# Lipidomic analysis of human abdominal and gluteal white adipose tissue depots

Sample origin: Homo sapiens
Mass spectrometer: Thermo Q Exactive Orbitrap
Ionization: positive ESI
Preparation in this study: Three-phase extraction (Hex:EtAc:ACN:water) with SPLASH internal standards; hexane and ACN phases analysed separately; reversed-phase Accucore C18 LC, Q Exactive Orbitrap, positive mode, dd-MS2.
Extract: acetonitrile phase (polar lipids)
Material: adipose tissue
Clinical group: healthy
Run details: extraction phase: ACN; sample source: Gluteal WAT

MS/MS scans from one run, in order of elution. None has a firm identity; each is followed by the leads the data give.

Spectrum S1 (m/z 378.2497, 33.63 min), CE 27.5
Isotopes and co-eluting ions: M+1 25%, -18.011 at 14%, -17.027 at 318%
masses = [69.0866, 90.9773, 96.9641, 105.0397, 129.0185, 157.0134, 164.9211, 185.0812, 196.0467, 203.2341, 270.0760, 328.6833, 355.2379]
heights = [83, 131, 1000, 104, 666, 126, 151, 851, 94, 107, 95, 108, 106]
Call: Best ion formula, uncertain: C18H36NO7+. A better scan would help confirm this. Much of the strong signal is not assigned to this ion.

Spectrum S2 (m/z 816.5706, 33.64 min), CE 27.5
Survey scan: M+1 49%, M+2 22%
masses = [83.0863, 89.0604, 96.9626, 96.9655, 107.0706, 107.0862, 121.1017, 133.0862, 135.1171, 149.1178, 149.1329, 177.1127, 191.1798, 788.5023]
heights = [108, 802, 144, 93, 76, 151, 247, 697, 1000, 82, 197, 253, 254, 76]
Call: Best ion formula, uncertain: C40H82NO15+. The call may need more than this one scan. Estimated probability 0.83.
Ranked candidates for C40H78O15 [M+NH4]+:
0.31 CCCCCCCC(=O)OCCOCCOCCOCCOCCOCCOCCOCCOCCOCCOCCOCCOC(=O)CCCCCCC
0.08 CCCCCCCCCC(=O)OCCOCCOCCOCCOCCOCCOCCOCCOCCOCCOCCOCCOC(=O)CCCCC
0.08 CCCCC(CC)C(=O)OCCOCCOCCOCCOCCOCCOCCOCCOCCOCCOCCOCCOC(=O)C(CC)CCCC
0.06 CCCCCCCC(=O)OCCOCCOCCOCCOCCOCCOCCOCCOCCOCCOCCOCCOC(=O)C(CC)CCCC
0.47 something else
Annotated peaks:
191.1798: C14H23+
177.1127: C8H17O4+
149.1329: C11H17+
149.1178: C7H17O3+
135.1171: C10H15+
133.0862: C6H13O3+
121.1017: C9H13+
107.0862: C8H11+
107.0706: C4H11O3+
89.0604: C4H9O2+
83.0863: C6H11+

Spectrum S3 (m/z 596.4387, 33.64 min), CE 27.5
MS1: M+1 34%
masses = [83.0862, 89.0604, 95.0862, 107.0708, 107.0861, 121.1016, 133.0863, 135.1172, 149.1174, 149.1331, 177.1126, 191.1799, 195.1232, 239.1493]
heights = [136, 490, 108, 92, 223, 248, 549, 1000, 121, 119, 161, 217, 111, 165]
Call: Best ion formula, uncertain: C30H62NO10+. Estimated probability 0.52.
Annotated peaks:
239.1493: C10H23O6+
195.1232: C8H19O5+
191.1799: C14H23+
177.1126: C8H17O4+
149.1331: C11H17+
149.1174: C7H17O3+
135.1172: C10H15+
133.0863: C6H13O3+
121.1016: C9H13+
107.0861: C8H11+
107.0708: C4H11O3+
95.0862: C7H11+
89.0604: C4H9O2+
83.0862: C6H11+

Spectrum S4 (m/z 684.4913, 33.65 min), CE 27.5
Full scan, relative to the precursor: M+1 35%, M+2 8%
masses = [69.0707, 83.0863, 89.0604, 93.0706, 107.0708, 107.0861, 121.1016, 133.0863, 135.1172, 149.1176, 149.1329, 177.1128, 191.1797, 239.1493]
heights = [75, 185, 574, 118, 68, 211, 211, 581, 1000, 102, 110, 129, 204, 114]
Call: Best ion formula, uncertain: C34H70NO12+. Estimated probability 0.70.
Ranked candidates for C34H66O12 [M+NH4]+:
0.21 CC(C)CC(C)(C#CC(C)(CC(C)C)OCCOCCOCCOCCOCCO)OCCOCCOCCOCCOCCO
0.79 something else
Annotated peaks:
239.1493: C10H23O6+
191.1797: C14H23+
177.1128: C8H17O4+
149.1329: C11H17+
149.1176: C7H17O3+
135.1172: C10H15+
133.0863: C6H13O3+
121.1016: C9H13+
107.0861: C8H11+
107.0708: C4H11O3+
93.0706: C7H9+
89.0604: C4H9O2+
83.0863: C6H11+
69.0707: C5H9+

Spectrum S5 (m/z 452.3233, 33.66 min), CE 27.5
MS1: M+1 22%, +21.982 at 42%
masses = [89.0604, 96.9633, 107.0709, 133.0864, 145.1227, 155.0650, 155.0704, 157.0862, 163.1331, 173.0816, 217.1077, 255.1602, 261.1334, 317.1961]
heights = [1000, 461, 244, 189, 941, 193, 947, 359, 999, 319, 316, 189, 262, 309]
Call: Likely Bis[2-(2-butoxyethoxy)ethyl] hexandioate, CCCCOCCOCCOC(=O)CCCCC(=O)OCCOCCOCCCC (C22H42O8, [M+NH4]+). Estimated probability 0.75.
Ranked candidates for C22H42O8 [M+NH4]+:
0.75 Bis[2-(2-butoxyethoxy)ethyl] hexandioate, CCCCOCCOCCOC(=O)CCCCC(=O)OCCOCCOCCCC
0.25 something else
Annotated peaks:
217.1077: C10H17O5+
173.0816: C8H13O4+
163.1331: C8H19O3+
157.0862: C8H13O3+
155.0704: C8H11O3+
145.1227: C8H17O2+
133.0864: C6H13O3+
107.0709: C4H11O3+
89.0604: C4H9O2+

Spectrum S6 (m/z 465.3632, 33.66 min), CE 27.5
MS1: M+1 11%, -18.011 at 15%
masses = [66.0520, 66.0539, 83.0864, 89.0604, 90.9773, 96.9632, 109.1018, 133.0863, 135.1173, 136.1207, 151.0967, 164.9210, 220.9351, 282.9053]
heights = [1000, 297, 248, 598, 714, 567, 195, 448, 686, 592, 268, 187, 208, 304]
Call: Small ions: 135.1173 C10H15+, 133.0863 C6H13O3+, 109.1018 C8H13+, 89.0604 C4H9O2+, 83.0864 C6H11+. No formula scored well. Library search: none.

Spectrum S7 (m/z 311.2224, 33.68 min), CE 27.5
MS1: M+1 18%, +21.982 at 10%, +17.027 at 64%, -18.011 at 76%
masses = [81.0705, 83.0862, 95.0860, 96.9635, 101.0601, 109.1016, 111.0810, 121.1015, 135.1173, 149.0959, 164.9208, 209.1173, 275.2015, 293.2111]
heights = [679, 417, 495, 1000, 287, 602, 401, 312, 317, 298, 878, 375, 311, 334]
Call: Best ion formula, uncertain: C18H31O4+. Estimated probability 0.75.
Annotated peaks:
275.2015: C18H27O2+ loss of 2 H2O
209.1173: C12H17O3+
149.0959: C10H13O+
135.1173: C10H15+
121.1015: C9H13+
111.0810: C7H11O+
109.1016: C8H13+
101.0601: C5H9O2+
95.0860: C7H11+
83.0862: C6H11+
81.0705: C6H9+

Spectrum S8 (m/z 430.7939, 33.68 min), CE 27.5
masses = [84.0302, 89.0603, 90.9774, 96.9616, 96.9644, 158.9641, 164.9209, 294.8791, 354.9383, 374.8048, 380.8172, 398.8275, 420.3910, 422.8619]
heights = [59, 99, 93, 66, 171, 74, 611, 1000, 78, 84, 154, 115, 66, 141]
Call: Likely inorganic or metal-containing ion. Estimated probability 0.80. The spectrum may be mixed.

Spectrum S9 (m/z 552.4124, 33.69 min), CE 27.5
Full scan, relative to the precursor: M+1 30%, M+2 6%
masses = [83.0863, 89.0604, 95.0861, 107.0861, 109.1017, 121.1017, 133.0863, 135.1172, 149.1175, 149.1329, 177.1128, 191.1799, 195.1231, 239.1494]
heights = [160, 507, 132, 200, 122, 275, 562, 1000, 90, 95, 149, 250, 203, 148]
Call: Best ion formula, uncertain: C28H58NO9+. Estimated probability 0.64.
Annotated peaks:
239.1494: C10H23O6+
195.1231: C8H19O5+
191.1799: C14H23+
177.1128: C8H17O4+
149.1329: C11H17+
149.1175: C7H17O3+
135.1172: C10H15+
133.0863: C6H13O3+
121.1017: C9H13+
109.1017: C8H13+
107.0861: C8H11+
95.0861: C7H11+
89.0604: C4H9O2+
83.0863: C6H11+

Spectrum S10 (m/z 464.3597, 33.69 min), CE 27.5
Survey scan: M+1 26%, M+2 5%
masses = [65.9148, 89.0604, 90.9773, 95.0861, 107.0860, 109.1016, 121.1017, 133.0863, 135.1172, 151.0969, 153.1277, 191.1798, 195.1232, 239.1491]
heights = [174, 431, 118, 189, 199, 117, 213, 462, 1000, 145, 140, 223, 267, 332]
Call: Formula candidates: C24H50NO7+, score 0.77. Top candidate: [M+NH4]+ of C24H46O7. Assuming C24H50NO7+: assigned ions: 239.1491 C10H23O6+, 195.1232 C8H19O5+, 191.1798 C14H23+, 153.1277 C10H17O+, 151.0969 C6H15O4+, 135.1172 C10H15+, 121.1017 C9H13+, 109.1016 C8H13+, 107.0860 C8H11+, 95.0861 C7H11+. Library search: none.

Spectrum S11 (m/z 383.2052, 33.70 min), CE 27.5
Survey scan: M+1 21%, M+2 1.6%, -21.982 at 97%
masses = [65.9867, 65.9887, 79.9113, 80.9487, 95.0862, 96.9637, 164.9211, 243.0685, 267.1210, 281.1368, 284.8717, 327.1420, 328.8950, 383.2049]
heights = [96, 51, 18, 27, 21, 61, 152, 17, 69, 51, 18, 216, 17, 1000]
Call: Likely Tributyl citrate, CCCCOC(=O)CC(O)(CC(=O)OCCCC)C(=O)OCCCC (C18H32O7, [M+Na]+).

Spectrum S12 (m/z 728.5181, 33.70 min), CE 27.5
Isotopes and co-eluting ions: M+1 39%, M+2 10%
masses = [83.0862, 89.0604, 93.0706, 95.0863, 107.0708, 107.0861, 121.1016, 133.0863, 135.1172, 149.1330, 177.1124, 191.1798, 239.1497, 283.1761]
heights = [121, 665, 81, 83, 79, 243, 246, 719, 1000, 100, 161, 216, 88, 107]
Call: Best ion formula, uncertain: C36H74NO13+. The call may need more than this one scan. Estimated probability 0.81.
Ranked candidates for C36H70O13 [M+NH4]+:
0.12 CCCCCCCCCC(=O)OCCOCCOCCOCCOCCOCCOCCOCCOCCOCCOC(=O)CCCCC
0.08 CCCCC(CC)C(=O)OCCOCCOCCOCCOCCOCCOCCOCCOCCOCCOC(=O)C(CC)CCCC
0.04 CCCCCCCC(=O)OCCOCCOCCOCCOCCOCCOCCOCCOCCOCCOC(=O)C(CC)CCCC
0.76 something else
Annotated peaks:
283.1761: C12H27O7+
239.1497: C10H23O6+
191.1798: C14H23+
177.1124: C8H17O4+
149.1330: C11H17+
135.1172: C10H15+
133.0863: C6H13O3+
121.1016: C9H13+
107.0861: C8H11+
107.0708: C4H11O3+
95.0863: C7H11+
93.0706: C7H9+
89.0604: C4H9O2+
83.0862: C6H11+

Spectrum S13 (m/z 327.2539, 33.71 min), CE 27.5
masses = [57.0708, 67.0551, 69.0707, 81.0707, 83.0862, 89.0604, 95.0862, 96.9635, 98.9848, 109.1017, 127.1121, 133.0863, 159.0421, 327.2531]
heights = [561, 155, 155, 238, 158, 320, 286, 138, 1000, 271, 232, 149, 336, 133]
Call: Best ion formula, uncertain: C19H35O4+. Possibly formed in the source. Estimated probability 0.54. The spectrum may be mixed.
Annotated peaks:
327.2531: C19H35O4+ (precursor)
127.1121: C8H15O+
109.1017: C8H13+
95.0862: C7H11+
83.0862: C6H11+
81.0707: C6H9+
69.0707: C5H9+
67.0551: C5H7+
57.0708: C4H9+

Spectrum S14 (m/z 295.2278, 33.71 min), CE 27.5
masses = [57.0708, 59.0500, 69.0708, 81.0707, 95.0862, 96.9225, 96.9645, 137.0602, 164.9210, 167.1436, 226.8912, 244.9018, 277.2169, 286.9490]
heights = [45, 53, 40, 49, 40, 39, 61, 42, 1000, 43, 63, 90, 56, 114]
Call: C18H31O3+; most likely C18H30O3 as [M+H]+. No structure assigned. Much of the strong signal is not assigned to this ion. The spectrum may be mixed.

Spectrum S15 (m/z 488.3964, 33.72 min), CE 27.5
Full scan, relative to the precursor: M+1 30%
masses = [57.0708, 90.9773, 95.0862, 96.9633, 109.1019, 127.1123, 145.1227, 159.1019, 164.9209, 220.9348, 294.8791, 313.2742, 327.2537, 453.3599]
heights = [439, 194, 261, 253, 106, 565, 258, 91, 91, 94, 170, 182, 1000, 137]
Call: Best ion formula, uncertain: C27H54NO6+.
Annotated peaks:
453.3599: C27H49O5+ loss of H2O + NH3
327.2537: C19H35O4+
313.2742: C19H37O3+
159.1019: C8H15O3+
145.1227: C8H17O2+
127.1123: C8H15O+
109.1019: C8H13+
95.0862: C7H11+
57.0708: C4H9+
